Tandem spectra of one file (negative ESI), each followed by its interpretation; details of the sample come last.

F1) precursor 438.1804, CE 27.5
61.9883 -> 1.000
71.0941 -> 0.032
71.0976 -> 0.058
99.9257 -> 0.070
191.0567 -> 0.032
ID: Candidate ion formulas, none certain: C20H29N3O6P- (63% of fragment height). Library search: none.

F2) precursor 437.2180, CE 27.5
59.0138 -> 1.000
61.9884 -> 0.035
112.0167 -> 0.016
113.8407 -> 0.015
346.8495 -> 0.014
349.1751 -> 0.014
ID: Tentative composition C23H33O8-. (p = 0.82).
Annotated peaks: 59.0138: C2H3O2-

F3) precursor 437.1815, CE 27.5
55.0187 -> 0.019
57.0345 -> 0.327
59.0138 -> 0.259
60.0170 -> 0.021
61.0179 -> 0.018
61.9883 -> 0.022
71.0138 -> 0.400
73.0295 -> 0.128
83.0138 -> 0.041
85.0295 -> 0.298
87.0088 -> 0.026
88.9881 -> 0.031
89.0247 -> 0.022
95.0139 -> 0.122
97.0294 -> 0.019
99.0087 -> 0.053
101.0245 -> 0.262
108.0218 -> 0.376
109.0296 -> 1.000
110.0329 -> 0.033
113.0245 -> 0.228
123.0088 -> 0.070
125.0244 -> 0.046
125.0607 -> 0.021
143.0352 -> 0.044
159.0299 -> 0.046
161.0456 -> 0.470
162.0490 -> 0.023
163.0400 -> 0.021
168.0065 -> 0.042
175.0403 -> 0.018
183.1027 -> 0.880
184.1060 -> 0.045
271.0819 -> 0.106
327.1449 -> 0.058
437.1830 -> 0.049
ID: [M-H]- of C22H30O9; a weak lead is C=CC(C)(O)CCC=C(C)C(=O)OCC1OC(Oc2ccc(O)cc2)C(O)C(O)C1O or something close to it. (p = 0.50).
Annotated peaks: 437.1830: precursor | 327.1449: C16H23O7- | 183.1027: C10H15O3- | 161.0456: C6H9O5- | 159.0299: C6H7O5- | 143.0352: C6H7O4- | 125.0244: C6H5O3- | 113.0245: C5H5O3- | 109.0296: C6H5O2- | 108.0218: C6H4O2-• | 101.0245: C4H5O3- | 99.0087: C4H3O3- | 95.0139: C5H3O2- | 85.0295: C4H5O2- | 83.0138: C4H3O2- | 73.0295: C3H5O2- | 71.0138: C3H3O2- | 59.0138: C2H3O2- | 57.0345: C3H5O-

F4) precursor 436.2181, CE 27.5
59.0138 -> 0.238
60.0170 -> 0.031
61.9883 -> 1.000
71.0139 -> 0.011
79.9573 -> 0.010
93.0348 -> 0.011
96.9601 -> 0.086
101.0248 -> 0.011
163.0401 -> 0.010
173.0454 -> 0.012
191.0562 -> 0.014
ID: By mass alone: 59.0138 C2H3O2-. Candidate ion formulas, none certain: C19H34NO10- (79% of fragment height). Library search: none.

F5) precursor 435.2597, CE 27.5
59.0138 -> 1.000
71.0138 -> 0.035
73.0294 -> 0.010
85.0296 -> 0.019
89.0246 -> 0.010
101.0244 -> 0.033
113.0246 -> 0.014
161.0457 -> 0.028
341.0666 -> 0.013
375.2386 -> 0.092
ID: Tentative composition C21H39O9-. (p = 0.77).
Structure candidates for C19H36O7 [M+CH3COO]-, most likely first: 6% CC(CCC1C(C)CC(O)CC1(C)C)OC1OC(CO)C(O)C(O)C1O | 5% CC(O)CCC1C(C)CC(OC2OC(CO)C(O)C(O)C2O)CC1(C)C | 89% something else
Annotated peaks: 375.2386: C19H35O7- (C2H4O2 lost) | 59.0138: C2H3O2-

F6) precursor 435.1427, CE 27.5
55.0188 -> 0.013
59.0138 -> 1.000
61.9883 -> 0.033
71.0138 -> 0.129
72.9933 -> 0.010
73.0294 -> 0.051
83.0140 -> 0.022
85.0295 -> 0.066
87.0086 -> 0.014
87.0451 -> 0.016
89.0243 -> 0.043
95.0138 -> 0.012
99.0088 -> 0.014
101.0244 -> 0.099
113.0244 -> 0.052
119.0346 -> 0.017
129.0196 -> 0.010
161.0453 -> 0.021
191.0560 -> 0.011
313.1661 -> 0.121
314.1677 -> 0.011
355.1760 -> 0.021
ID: Candidate ion formulas, none certain: C18H28O10P- (87% of fragment height); C19H28ClO9- (87% of fragment height). Top candidate: [M-H]- of C18H29O10P. Assuming C18H28O10P-: main product ions: 313.1661 C16H25O6-, 113.0244 C5H5O3-, 101.0244 C4H5O3-, 89.0243 C3H5O3-, 85.0295 C4H5O2-, 73.0294 C3H5O2-, 71.0138 C3H3O2-, 59.0138 C2H3O2-. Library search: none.

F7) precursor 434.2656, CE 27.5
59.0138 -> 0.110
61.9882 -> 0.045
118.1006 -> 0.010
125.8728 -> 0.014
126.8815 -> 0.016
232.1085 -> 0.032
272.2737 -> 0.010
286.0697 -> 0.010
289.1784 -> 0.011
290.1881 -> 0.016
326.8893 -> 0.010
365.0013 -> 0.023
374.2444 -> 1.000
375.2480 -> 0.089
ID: C23H36N3O5-; most likely C21H33N3O3 as [M+CH3COO]-. No structure assigned.

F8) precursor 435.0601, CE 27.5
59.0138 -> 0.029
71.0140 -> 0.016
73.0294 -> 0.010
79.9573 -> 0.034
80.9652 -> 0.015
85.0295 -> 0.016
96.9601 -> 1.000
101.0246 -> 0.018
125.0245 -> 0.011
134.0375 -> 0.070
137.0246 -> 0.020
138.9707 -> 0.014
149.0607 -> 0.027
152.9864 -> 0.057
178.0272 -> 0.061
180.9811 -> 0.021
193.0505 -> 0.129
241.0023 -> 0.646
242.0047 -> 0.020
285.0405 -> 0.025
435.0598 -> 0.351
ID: Candidate ion formulas, none certain: C16H19O12S- (100% of fragment height). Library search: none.

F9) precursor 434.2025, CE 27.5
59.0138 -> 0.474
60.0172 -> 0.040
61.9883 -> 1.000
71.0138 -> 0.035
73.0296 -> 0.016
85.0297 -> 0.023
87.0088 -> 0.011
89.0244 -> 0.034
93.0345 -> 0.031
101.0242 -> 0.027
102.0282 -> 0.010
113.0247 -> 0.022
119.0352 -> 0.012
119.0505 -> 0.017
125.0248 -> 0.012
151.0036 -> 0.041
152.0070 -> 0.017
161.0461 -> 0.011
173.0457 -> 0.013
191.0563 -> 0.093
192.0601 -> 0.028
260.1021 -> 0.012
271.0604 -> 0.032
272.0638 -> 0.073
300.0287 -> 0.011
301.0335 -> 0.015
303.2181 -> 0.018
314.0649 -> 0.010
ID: By mass alone: 59.0138 C2H3O2-. Candidate ion formulas, none certain: C19H32NO10- (83% of fragment height). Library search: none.

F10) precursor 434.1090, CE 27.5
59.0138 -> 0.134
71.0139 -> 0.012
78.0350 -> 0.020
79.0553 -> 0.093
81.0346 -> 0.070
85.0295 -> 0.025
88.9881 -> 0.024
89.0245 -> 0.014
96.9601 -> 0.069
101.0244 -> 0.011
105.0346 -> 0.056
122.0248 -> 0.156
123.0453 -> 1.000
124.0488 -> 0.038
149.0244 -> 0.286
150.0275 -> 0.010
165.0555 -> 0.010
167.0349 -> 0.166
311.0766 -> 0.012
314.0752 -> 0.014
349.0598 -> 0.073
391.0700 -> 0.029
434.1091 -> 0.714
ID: Candidate ion formulas, none certain: C20H20NO10- (84% of fragment height). Top candidate: [M-H]- of C20H21NO10. Assuming C20H20NO10-: assigned ions: 167.0349 C8H7O4-, 149.0244 C8H5O3-, 123.0453 C7H7O2-, 122.0248 C6H4NO2-, 105.0346 C7H5O-, 81.0346 C5H5O-, 79.0553 C6H7-, 59.0138 C2H3O2-. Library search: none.

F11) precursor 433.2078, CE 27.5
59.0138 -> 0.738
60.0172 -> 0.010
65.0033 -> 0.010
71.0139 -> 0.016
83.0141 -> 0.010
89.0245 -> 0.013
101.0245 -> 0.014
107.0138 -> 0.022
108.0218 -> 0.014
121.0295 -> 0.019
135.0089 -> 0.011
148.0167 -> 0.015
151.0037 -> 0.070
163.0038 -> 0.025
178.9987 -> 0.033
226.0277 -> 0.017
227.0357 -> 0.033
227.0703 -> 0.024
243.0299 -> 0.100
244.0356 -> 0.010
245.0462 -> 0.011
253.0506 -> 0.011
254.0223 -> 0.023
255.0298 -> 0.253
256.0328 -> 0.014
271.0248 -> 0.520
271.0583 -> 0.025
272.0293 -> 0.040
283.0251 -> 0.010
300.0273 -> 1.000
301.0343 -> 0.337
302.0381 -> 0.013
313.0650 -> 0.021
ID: Ion formula C20H33O10-; adduct and structure open. Much of the strong signal is not assigned to this ion.

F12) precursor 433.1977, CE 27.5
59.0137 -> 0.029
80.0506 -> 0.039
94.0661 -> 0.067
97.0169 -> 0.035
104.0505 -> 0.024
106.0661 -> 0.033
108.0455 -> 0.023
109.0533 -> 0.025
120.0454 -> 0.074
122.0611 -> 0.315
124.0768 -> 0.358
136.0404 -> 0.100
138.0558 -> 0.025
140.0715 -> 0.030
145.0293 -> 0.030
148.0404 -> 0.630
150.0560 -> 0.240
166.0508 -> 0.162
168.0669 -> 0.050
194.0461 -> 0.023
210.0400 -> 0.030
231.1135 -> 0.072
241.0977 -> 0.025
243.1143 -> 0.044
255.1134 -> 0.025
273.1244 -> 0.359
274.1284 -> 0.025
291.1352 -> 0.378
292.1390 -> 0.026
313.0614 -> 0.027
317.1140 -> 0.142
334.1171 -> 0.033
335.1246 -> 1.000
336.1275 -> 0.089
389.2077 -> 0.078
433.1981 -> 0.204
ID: C22H29N2O7-; most likely C22H30N2O7 as [M-H]-. No structure assigned. (p = 0.77).
Annotated peaks: 433.1981: precursor | 335.1246: C16H19N2O6- (C6H10O lost) | 291.1352: C15H19N2O4- | 273.1244: C15H17N2O3- | 243.1143: C14H15N2O2- | 168.0669: C8H10NO3- | 166.0508: C8H8NO3- | 150.0560: C8H8NO2- | 148.0404: C8H6NO2- | 136.0404: C7H6NO2- | 124.0768: C7H10NO- | 122.0611: C7H8NO- | 120.0454: C7H6NO- | 94.0661: C6H8N-

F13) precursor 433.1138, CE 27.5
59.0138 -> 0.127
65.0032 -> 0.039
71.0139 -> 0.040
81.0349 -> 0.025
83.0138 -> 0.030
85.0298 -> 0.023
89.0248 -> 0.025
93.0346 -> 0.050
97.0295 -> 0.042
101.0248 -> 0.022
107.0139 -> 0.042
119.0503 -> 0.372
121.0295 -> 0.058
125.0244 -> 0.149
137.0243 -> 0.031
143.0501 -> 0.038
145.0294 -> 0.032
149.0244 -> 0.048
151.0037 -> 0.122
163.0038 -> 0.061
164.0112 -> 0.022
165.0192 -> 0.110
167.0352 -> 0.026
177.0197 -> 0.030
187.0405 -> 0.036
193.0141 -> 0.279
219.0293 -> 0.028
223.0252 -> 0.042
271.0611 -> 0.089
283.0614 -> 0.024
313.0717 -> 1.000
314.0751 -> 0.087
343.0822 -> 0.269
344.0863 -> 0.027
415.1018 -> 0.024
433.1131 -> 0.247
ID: Likely 8-C-Glucosylnaringenin, O=C1CC(c2ccc(O)cc2)Oc2c1c(O)cc(O)c2C1OC(CO)C(O)C(O)C1O or a close isomer (C21H22O10, [M-H]-). Likely class: Flavonoids. (p = 0.86).
Structure candidates for C21H22O10 [M-H]-, most likely first: 17% Hemiphloin, O=C1CC(c2ccc(O)cc2)Oc2cc(O)c(C3OC(CO)C(O)C(O)C3O)c(O)c21 | 13% 8-C-Glucosylnaringenin, O=C1CC(c2ccc(O)cc2)Oc2c1c(O)cc(O)c2C1OC(CO)C(O)C(O)C1O | 70% something else
Annotated peaks: 433.1131: precursor | 343.0822: C18H15O7- (C3H6O3 lost) | 313.0717: C17H13O6- | 271.0611: C15H11O5- | 223.0252: C10H7O6- | 193.0141: C9H5O5- | 165.0192: C8H5O4- | 149.0244: C8H5O3- | 125.0244: C6H5O3- | 121.0295: C7H5O2- | 119.0503: C8H7O- | 97.0295: C5H5O2- | 93.0346: C6H5O- | 71.0139: C3H3O2- | 59.0138: C2H3O2-

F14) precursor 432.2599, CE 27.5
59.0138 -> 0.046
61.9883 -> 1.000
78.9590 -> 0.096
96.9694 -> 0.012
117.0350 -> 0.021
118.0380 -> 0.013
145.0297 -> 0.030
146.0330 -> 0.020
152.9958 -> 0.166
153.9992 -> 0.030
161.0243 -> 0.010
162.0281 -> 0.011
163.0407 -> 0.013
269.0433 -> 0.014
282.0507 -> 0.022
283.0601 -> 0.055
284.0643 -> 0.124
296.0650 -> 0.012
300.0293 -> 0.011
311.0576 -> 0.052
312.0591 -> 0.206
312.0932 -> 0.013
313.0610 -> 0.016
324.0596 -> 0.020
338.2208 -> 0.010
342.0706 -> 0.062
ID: Candidate ion formulas, none certain: C21H38NO8- (37% of fragment height). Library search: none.

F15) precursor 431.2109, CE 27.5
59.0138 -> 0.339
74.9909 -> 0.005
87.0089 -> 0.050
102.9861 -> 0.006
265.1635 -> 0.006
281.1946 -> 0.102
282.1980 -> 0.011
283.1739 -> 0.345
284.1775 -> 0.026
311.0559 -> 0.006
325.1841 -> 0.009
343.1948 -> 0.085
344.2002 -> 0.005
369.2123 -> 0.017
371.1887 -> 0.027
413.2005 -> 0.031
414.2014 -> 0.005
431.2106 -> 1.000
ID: By mass alone: 87.0089 C3H3O3-, 59.0138 C2H3O2-. Candidate ion formulas, none certain: C21H35O7S- (82% of fragment height). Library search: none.

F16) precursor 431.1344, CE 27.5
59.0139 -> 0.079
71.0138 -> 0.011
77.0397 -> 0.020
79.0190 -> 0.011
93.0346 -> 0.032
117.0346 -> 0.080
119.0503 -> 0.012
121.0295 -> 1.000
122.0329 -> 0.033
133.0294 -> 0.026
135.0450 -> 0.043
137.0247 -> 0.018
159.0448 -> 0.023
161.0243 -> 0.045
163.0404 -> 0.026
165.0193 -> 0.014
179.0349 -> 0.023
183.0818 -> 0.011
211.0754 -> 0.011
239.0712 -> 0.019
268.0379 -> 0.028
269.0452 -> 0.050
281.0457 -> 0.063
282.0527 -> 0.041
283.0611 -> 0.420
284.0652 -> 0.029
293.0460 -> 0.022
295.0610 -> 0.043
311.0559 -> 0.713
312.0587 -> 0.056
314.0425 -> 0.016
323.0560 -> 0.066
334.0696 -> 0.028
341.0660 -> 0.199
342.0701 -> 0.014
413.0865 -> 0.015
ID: Tentative composition C22H23O9-. (p = 0.82).
Annotated peaks: 311.0559: C17H11O6- | 295.0610: C17H11O5- | 283.0611: C16H11O5- | 281.0457: C16H9O5- | 161.0243: C9H5O3- | 135.0450: C8H7O2- | 121.0295: C7H5O2- | 117.0346: C8H5O- | 59.0139: C2H3O2-

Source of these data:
Study organism: Zanthoxylum armatum
Mass spectrometer: Q Exactive
Study: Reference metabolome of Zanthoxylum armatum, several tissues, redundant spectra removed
